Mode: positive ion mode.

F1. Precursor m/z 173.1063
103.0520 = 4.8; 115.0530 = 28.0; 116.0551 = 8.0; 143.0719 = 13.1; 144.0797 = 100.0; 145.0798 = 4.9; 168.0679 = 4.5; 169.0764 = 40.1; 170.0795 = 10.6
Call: Composition C11H13N2+; not identified further. Likely class: Indoles and derivatives. This scan alone may not settle the call. Estimated probability 0.98. RT = 3.8 min.
Fragment ions: 115.0530 C9H7+ (C2H6N2 lost); 103.0520 C8H7+ (C3H6N2 lost)

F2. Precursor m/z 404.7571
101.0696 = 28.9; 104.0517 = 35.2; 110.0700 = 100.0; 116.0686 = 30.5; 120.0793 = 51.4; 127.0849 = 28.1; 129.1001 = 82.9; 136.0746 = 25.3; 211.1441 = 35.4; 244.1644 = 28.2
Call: By mass alone: 116.0686 C5H10NO2+, 101.0696 C4H9N2O+. RT = 4.1 min

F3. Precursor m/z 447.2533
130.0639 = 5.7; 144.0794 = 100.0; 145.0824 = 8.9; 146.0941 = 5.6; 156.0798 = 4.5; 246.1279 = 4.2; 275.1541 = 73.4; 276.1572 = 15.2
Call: Best ion formula, uncertain: C28H32N4Na+. This ion alone may not settle the call. Estimated probability 0.65. RT = 8.5 min.
Fragment ions: 275.1541 C19H19N2+ (C9H13N2Na lost); 246.1279 C18H16N+; 156.0798 C11H10N+; 130.0639 C9H8N+

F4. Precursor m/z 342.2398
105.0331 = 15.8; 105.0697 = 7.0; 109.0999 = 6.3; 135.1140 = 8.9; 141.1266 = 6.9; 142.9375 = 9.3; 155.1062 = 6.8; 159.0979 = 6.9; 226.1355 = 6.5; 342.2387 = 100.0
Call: Composition C20H33NNaO2+; not identified further. This ion alone may not settle the call. RT = 10.2 min

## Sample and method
Organism: Xenorhabdus
MS platform: impact
Preparation in this study: Bacterial culture extracts analysed by UPLC-HRMS on a Bruker impact QTOF instrument.
Data set: Xenorhabdus Photorhabdus GoetheUni
Tags: Xenorhabdus, Photorhabus
